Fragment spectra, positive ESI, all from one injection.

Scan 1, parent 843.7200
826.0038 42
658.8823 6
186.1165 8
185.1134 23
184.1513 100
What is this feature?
Best ion formula, uncertain: C49H98N2O6P+. What was isolated is the M+2 isotope of that ion. Eluted at 63.9 min.

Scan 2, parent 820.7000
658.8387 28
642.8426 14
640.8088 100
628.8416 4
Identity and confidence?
Composition C50H94NO7+; not identified further. This scan alone may not settle the call. Much of the strong signal is not assigned to this ion. Eluted at 63.9 min.

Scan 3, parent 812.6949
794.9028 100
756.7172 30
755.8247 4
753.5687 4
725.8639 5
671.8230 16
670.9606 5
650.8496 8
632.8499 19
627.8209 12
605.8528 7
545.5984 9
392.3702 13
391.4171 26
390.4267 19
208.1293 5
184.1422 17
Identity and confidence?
Best ion formula, uncertain: C48H94NO8+. This ion alone may not settle the call. Much of the strong signal is not assigned to this ion. Eluted at 63.9 min.

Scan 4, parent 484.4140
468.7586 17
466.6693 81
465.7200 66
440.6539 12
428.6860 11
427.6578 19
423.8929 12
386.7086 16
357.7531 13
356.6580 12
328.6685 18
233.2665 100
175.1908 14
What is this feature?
Best ion formula, uncertain: C32H54NO2+. This scan alone may not settle the call. Eluted at 63.9 min.

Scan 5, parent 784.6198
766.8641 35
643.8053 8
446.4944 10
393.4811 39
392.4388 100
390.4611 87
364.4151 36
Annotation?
Tentatively the lipid PE 40:1 (C45H88NO8P, [M+H-H2O]+). Much of the strong signal is not assigned to this ion. Eluted at 63.9 min.

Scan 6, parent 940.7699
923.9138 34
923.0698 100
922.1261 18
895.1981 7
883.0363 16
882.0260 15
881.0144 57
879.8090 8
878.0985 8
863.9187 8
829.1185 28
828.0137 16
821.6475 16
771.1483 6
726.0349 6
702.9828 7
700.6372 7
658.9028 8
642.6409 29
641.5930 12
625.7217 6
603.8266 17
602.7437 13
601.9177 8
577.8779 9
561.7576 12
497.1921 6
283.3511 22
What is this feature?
Best ion formula, uncertain: C55H107NO8P+. Much of the strong signal is not assigned to this ion. Eluted at 63.9 min.

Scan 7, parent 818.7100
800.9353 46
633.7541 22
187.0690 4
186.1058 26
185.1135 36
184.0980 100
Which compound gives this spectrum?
Best ion formula, uncertain: C46H97N3O6P+. This scan alone may not settle the call. Eluted at 63.8 min.

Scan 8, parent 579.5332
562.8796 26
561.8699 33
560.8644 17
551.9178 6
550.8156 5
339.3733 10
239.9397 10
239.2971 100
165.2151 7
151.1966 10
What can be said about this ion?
Composition C37H71O4+; not identified further. This scan alone may not settle the call. Eluted at 63.9 min.

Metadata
Source: Homo sapiens
MS platform: LTQ Orbitrap Velos
Sample metadata: time: 0 h; method: lipidomics LC-MS/MS positive mode, HSS T3 column, LTQ Orbitrap Velos; treatment: icMERS-CoV infection; material: primary human airway epithelial cells
Dataset: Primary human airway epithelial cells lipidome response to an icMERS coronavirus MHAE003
